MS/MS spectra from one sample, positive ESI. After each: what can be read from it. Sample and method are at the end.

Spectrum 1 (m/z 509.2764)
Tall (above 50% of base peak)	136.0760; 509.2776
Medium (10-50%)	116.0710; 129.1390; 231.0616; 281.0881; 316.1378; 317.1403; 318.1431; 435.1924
Tentative composition C28H37N4O5+. Confidence 0.61. tR 534 s.
Fragment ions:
- 509.2776 = C28H37N4O5+ precursor
- 435.1924 = C25H27N2O5+ (C3H10N2 lost)
- 318.1431 = C25H18+•
- 281.0881 = C11H13N4O5+
- 136.0760 = C8H10NO+
- 129.1390 = C7H17N2+
- 116.0710 = C5H10NO2+

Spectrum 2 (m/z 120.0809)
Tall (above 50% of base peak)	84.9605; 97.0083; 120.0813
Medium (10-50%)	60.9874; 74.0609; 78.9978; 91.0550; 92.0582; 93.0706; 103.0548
Ion formula C8H10N+; adduct and structure open. Possibly formed in the source. tR 534 s.

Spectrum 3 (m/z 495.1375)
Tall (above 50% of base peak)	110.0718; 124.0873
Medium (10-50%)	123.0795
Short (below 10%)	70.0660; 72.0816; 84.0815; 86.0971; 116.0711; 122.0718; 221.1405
By mass alone: 124.0873 C6H10N3+, 86.0971 C5H12N+, 84.0815 C5H10N+, 70.0660 C4H8N+. tR 535 s.

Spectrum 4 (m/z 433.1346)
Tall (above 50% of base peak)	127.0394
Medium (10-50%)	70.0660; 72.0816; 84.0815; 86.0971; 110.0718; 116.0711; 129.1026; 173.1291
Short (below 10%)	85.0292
By mass alone: 116.0711 C5H10NO2+, 86.0971 C5H12N+, 85.0292 C4H5O2+, 84.0815 C5H10N+, 72.0816 C4H10N+, 70.0660 C4H8N+. Possible markers: 86.0971 (leucine or isoleucine immonium), 84.0815 (lysine or pipecolate immonium), 70.0660 (proline immonium). tR 536 s.

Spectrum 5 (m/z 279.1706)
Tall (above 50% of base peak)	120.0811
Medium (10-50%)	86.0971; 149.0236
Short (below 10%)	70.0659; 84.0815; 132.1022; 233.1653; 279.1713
[M+H]+ of C15H22N2O3; a weak lead is H-Leu-Phe-OH, CC(C)CC(N)C(=O)NC(Cc1ccccc1)C(=O)O or something close to it. Confidence 0.67. tR 537 s.
Structure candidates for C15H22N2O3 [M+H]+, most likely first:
- H-Leu-Phe-OH, CC(C)CC(N)C(=O)NC(Cc1ccccc1)C(=O)O 30%
- Phenylalanylisoleucine, CCC(C)C(NC(=O)C(N)Cc1ccccc1)C(=O)O 11%
- H-Ile-Phe, CCC(C)C(N)C(=O)NC(Cc1ccccc1)C(=O)O 8%
- H-Phe-Leu-OH, CC(C)CC(NC(=O)C(N)Cc1ccccc1)C(=O)O 3%
- other 48%
Fragment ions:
- 279.1713 = C15H23N2O3+ precursor
- 149.0236 = C8H5O3+
- 132.1022 = C6H14NO2+
- 120.0811 = C8H10N+
- 86.0971 = C5H12N+
- 84.0815 = C5H10N+

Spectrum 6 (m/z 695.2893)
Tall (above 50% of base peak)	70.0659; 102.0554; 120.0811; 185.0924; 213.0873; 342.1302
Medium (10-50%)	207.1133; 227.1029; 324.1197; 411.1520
Likely formula C30H42N6O13 ([M+H]+, ion C30H43N6O13+). Class: Polypeptides. Confidence 0.89. tR 537 s.
Structure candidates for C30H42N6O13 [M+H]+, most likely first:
- CC(O)C(NC(=O)C(Cc1ccccc1)NC(=O)C(CO)NC(=O)C(CCC(=O)O)NC(=O)C1CCCN1C(=O)C(N)CC(=O)O)C(=O)O (in silico) 11%
- other 89%
Fragment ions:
- 324.1197 = C14H18N3O6+
- 227.1029 = C10H15N2O4+
- 213.0873 = C9H13N2O4+
- 207.1133 = C11H15N2O2+
- 185.0924 = C8H13N2O3+
- 120.0811 = C8H10N+
- 102.0554 = C4H8NO2+
- 70.0659 = C4H8N+

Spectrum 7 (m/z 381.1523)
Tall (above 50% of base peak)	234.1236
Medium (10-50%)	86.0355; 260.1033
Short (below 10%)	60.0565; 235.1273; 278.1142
No annotation. tR 539 s.

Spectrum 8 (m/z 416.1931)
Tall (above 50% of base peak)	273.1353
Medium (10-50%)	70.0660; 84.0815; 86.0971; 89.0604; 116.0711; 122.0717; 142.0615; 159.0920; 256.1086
Likely formula C20H25N5O5 ([M+H]+, ion C20H26N5O5+). Confidence 0.79. tR 539 s.
Structure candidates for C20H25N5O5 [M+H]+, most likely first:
- NC(=O)CC(N)C(=O)NC(Cc1c[nH]c2ccccc12)C(=O)N1CCCC1C(=O)O 21%
- NC(=O)CC(NC(=O)C(N)Cc1c[nH]c2ccccc12)C(=O)N1CCCC1C(=O)O 11%
- NC(Cc1cnc[nH]1)C(=O)NC(Cc1ccc(O)cc1)C(=O)N1CCCC1C(=O)O 4%
- NCC(=O)NCC(=O)NC(Cc1c[nH]c2ccccc12)C(=O)N1CCCC1C(=O)O (in silico) 3%
- other 61%
Fragment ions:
- 273.1353 = C14H17N4O2+
- 256.1086 = C14H14N3O2+
- 159.0920 = C10H11N2+
- 142.0615 = C5H8N3O2+
- 122.0717 = C6H8N3+
- 116.0711 = C5H10NO2+
- 86.0971 = C5H12N+
- 84.0815 = C5H10N+
- 70.0660 = C4H8N+

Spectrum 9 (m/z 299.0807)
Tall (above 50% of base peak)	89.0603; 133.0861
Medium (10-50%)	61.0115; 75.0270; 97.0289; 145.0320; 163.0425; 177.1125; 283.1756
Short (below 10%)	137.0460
Tentatively 5'-Methylthioinosine, CSCC1OC(n2cnc3c(=O)[nH]cnc32)C(O)C1O (C11H14N4O4S, [M+H]+). Class: 5'-deoxyribonucleosides. Confidence 0.52. tR 540 s.
Structure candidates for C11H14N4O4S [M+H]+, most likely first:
- 5'-Methylthioinosine, CSCC1OC(n2cnc3c(=O)[nH]cnc32)C(O)C1O 52%
- CSC1OC(Cn2cnc3c(=O)[nH]cnc32)C(O)C1O 5%
- other 43%
Fragment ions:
- 163.0425 = C6H11O3S+
- 145.0320 = C6H9O2S+
- 137.0460 = C5H5N4O+
- 97.0289 = C5H5O2+
- 89.0603 = C4H9O2+
- 75.0270 = C3H7S+
- 61.0115 = C2H5S+

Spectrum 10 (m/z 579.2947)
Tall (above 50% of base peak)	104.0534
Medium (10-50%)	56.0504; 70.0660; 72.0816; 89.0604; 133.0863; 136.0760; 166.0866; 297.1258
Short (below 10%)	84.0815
By mass alone: 89.0604 C4H9O2+, 84.0815 C5H10N+, 72.0816 C4H10N+, 70.0660 C4H8N+, 56.0504 C3H6N+. Possible markers: 89.0604 (polyethylene glycol unit), 70.0660 (proline immonium). tR 540 s.

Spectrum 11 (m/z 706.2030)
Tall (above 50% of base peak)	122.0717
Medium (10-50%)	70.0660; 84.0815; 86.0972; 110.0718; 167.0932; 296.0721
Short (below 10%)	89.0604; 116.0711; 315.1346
By mass alone: 122.0717 C6H8N3+, 116.0711 C5H10NO2+, 89.0604 C4H9O2+, 86.0972 C5H12N+, 84.0815 C5H10N+, 70.0660 C4H8N+. Possible markers: 86.0972 (leucine or isoleucine immonium), 70.0660 (proline immonium). tR 541 s.

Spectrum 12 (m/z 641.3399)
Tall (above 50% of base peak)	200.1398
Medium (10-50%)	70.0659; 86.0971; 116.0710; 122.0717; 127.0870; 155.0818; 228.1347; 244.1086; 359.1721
By mass alone: 122.0717 C6H8N3+, 116.0710 C5H10NO2+, 86.0971 C5H12N+, 70.0659 C4H8N+. Possible markers: 86.0971 (leucine or isoleucine immonium), 70.0659 (proline immonium). tR 541 s.

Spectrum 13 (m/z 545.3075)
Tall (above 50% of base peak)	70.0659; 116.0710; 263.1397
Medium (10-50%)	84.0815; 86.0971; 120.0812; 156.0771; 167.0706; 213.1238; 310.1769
By mass alone: 156.0771 C6H10N3O2+, 120.0812 C8H10N+, 116.0710 C5H10NO2+, 86.0971 C5H12N+, 84.0815 C5H10N+, 70.0659 C4H8N+. Possible markers: 120.0812 (phenylalanine immonium), 86.0971 (leucine or isoleucine immonium), 84.0815 (lysine or pipecolate immonium). tR 542 s.

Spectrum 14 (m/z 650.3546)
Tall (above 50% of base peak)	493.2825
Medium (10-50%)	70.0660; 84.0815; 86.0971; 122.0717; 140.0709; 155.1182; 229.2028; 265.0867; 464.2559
By mass alone: 122.0717 C6H8N3+, 86.0971 C5H12N+, 84.0815 C5H10N+, 70.0660 C4H8N+. Possible markers: 70.0660 (proline immonium). tR 544 s.

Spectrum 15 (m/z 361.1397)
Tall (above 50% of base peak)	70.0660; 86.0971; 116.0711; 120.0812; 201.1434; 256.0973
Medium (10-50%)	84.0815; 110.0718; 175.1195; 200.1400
By mass alone: 120.0812 C8H10N+, 116.0711 C5H10NO2+, 86.0971 C5H12N+, 84.0815 C5H10N+, 70.0660 C4H8N+. Possible markers: 120.0812 (phenylalanine immonium), 86.0971 (leucine or isoleucine immonium), 84.0815 (lysine or pipecolate immonium). tR 544 s.

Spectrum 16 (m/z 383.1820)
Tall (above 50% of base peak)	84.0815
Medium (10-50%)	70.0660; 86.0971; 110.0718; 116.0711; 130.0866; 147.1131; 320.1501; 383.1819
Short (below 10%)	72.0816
Tentative composition C18H27N2O7+. Confidence 0.72. tR 545 s.
Fragment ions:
- 383.1819 = C18H27N2O7+ precursor
- 320.1501 = C17H22NO5+ (CH5NO2 lost)
- 147.1131 = C6H15N2O2+
- 130.0866 = C6H12NO2+
- 116.0711 = C5H10NO2+
- 86.0971 = C5H12N+
- 84.0815 = C5H10N+
- 72.0816 = C4H10N+
- 70.0660 = C4H8N+

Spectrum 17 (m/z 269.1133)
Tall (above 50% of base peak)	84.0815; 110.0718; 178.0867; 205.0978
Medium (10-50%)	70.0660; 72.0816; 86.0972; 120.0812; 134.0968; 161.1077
Likely formula C12H16N2O5 ([M+H]+, ion C12H17N2O5+). Class: Carboxylic acids and derivatives. Confidence 0.73. tR 545 s.
Fragment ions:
- 205.0978 = C11H13N2O2+ (CH2O2 + H2O lost)
- 178.0867 = C10H12NO2+ (C2H5NO3 lost)
- 161.1077 = C10H13N2+
- 134.0968 = C9H12N+
- 120.0812 = C8H10N+
- 86.0972 = C5H12N+
- 84.0815 = C5H10N+
- 72.0816 = C4H10N+
- 70.0660 = C4H8N+

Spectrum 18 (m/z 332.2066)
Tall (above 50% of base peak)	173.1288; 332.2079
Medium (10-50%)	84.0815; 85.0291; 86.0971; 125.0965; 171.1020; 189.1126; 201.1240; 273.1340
Tentative composition C16H30NO6+. Confidence 0.59. tR 551 s.
Fragment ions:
- 332.2079 = C16H30NO6+ precursor
- 273.1340 = C13H21O6+ (C3H9N lost)
- 189.1126 = C9H17O4+
- 171.1020 = C9H15O3+
- 125.0965 = C8H13O+
- 86.0971 = C5H12N+
- 85.0291 = C4H5O2+
- 84.0815 = C5H10N+

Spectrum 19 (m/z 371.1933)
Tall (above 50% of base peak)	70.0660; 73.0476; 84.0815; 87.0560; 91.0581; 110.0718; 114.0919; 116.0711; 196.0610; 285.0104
Likely formula C16H26N4O6 ([M+H]+, ion C16H27N4O6+). A better scan would help confirm this. Confidence 0.86. tR 552 s.
Fragment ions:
- 196.0610 = C9H10NO4+
- 116.0711 = C5H10NO2+
- 114.0919 = C6H12NO+
- 110.0718 = C5H8N3+
- 87.0560 = C3H7N2O+
- 84.0815 = C5H10N+
- 70.0660 = C4H8N+

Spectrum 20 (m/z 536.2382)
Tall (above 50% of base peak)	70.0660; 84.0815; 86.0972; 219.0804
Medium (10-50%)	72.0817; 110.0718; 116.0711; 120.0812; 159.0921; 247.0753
Likely formula C21H37N5O9S ([M+H]+, ion C21H38N5O9S+). A better scan would help confirm this. Confidence 0.87. tR 552 s.
Fragment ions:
- 159.0921 = C10H11N2+
- 120.0812 = C8H10N+
- 116.0711 = C5H10NO2+
- 110.0718 = C5H8N3+
- 86.0972 = C5H12N+
- 84.0815 = C5H10N+
- 72.0817 = C4H10N+
- 70.0660 = C4H8N+

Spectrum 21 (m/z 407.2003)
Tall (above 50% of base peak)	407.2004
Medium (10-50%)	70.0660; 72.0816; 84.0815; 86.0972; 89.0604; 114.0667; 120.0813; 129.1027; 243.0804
By mass alone: 120.0813 C8H10N+, 89.0604 C4H9O2+, 86.0972 C5H12N+, 84.0815 C5H10N+, 72.0816 C4H10N+, 70.0660 C4H8N+. Possible markers: 120.0813 (phenylalanine immonium), 89.0604 (polyethylene glycol unit), 86.0972 (leucine or isoleucine immonium). tR 553 s.

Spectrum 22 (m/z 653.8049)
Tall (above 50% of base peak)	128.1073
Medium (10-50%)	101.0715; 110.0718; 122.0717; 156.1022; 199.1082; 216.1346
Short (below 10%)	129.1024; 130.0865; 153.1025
By mass alone: 122.0717 C6H8N3+, 101.0715 C4H9N2O+. tR 554 s.

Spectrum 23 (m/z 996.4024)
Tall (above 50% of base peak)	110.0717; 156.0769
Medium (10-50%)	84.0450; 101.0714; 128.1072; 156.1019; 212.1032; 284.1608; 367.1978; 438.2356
By mass alone: 156.0769 C6H10N3O2+, 110.0717 C5H8N3+, 101.0714 C4H9N2O+, 84.0450 C4H6NO+. Possible markers: 110.0717 (histidine immonium). tR 554 s.

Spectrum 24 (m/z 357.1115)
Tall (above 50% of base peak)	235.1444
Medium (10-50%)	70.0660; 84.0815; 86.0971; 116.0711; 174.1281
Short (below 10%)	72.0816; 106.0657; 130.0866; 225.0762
Tentative formulas, best first: C15H21N2O6S+ (93% of fragment height). The first would be C15H20N2O6S as [M+H]+. If C15H21N2O6S+: main product ions: 235.1444 C13H19N2O2+, 225.0762 C11H13O5+, 174.1281 C12H16N+, 130.0866 C6H12NO2+, 116.0711 C5H10NO2+, 106.0657 C7H8N+, 86.0971 C5H12N+, 84.0815 C5H10N+, 72.0816 C4H10N+, 70.0660 C4H8N+. tR 556 s.

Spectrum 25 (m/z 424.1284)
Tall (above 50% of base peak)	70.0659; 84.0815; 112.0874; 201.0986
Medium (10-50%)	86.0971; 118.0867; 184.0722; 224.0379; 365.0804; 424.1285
By mass alone: 118.0867 C5H12NO2+, 86.0971 C5H12N+, 84.0815 C5H10N+, 70.0659 C4H8N+. Possible markers: 84.0815 (lysine or pipecolate immonium), 70.0659 (proline immonium). tR 556 s.

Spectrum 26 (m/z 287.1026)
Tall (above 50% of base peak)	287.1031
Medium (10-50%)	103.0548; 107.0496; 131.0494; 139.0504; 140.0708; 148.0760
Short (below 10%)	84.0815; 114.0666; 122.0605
Tentative composition C15H15N2O4+. The call may need more than this one scan. Confidence 0.58. tR 559 s.
Fragment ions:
- 287.1031 = C15H15N2O4+ precursor
- 148.0760 = C9H10NO+
- 140.0708 = C7H10NO2+
- 139.0504 = C6H7N2O2+
- 131.0494 = C9H7O+
- 122.0605 = C7H8NO+
- 107.0496 = C7H7O+
- 103.0548 = C8H7+
- 84.0815 = C5H10N+

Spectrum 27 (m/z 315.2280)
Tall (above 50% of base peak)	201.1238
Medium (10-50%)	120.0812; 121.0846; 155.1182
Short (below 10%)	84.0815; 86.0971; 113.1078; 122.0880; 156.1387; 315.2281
Tentative composition C16H31N2O4+. Confidence 0.81. tR 560 s.
Fragment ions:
- 315.2281 = C16H31N2O4+ precursor
- 201.1238 = C9H17N2O3+
- 156.1387 = C9H18NO+
- 155.1182 = C8H15N2O+
- 120.0812 = C8H10N+
- 113.1078 = C6H13N2+
- 86.0971 = C5H12N+
- 84.0815 = C5H10N+

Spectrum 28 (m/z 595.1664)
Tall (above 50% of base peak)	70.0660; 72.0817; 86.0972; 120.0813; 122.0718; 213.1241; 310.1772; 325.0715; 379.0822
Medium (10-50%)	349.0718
By mass alone: 120.0813 C8H10N+, 86.0972 C5H12N+, 72.0817 C4H10N+, 70.0660 C4H8N+. Possible markers: 120.0813 (phenylalanine immonium), 86.0972 (leucine or isoleucine immonium), 70.0660 (proline immonium). tR 561 s.

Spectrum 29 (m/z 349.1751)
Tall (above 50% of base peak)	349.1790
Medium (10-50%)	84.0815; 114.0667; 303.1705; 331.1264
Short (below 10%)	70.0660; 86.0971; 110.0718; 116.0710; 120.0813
Tentative composition C18H25N2O5+. Another ion of the same compound would help confirm this. Confidence 0.52. tR 562 s.
Fragment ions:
- 349.1790 = C18H25N2O5+ precursor
- 303.1705 = C17H23N2O3+ (CH2O2 lost)
- 120.0813 = C8H10N+
- 86.0971 = C5H12N+
- 84.0815 = C5H10N+
- 70.0660 = C4H8N+

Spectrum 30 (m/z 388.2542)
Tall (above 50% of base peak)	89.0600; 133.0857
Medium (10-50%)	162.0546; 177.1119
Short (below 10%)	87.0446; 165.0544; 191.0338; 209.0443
[M+NH4]+ of C16H34O9, probably Octaethylene glycol, OCCOCCOCCOCCOCCOCCOCCOCCO. Class: Organooxygen compounds. Confidence 0.85. tR 563 s.
Structure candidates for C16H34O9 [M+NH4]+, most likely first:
- Octaethylene glycol, OCCOCCOCCOCCOCCOCCOCCOCCO 85%
- other 15%
Fragment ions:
- 177.1119 = C8H17O4+ (piece *CCOCCOCCOCCO)
- 165.0544 = C9H9O3+
- 133.0857 = C6H13O3+ (piece *CCOCCOCCO)
- 89.0600 = C4H9O2+ (piece *CCOCCO)

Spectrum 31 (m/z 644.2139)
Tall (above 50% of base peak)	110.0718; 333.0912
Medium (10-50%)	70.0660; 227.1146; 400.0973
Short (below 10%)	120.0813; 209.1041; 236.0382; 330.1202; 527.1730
By mass alone: 120.0813 C8H10N+, 70.0660 C4H8N+. tR 564 s.

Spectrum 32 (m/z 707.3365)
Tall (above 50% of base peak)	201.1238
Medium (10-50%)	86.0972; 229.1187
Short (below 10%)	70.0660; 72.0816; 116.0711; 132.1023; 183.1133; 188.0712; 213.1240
By mass alone: 86.0972 C5H12N+, 72.0816 C4H10N+, 70.0660 C4H8N+. Possible markers: 86.0972 (leucine or isoleucine immonium). tR 566 s.

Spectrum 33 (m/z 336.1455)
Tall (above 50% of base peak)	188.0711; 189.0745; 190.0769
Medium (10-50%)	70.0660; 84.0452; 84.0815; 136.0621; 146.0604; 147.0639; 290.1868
By mass alone: 84.0815 C5H10N+, 84.0452 C4H6NO+, 70.0660 C4H8N+. Possible markers: 84.0815 (lysine or pipecolate immonium). tR 566 s.

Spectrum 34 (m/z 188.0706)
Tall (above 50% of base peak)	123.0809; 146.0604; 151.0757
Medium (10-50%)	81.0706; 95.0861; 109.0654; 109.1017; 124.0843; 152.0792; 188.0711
Tentative composition C11H10NO2+. Some main peaks are unassigned, so the spectrum may be mixed. tR 566 s.

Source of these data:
Species: Mus musculus
Instrument: Q-Exactive
Study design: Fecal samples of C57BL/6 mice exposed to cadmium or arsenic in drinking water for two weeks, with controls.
Sample: method: nanoLC Q-Exactive positive DDA; time: 2 weeks exposure; strain: C57BL/6; medium: drinking water; material: feces
Dataset: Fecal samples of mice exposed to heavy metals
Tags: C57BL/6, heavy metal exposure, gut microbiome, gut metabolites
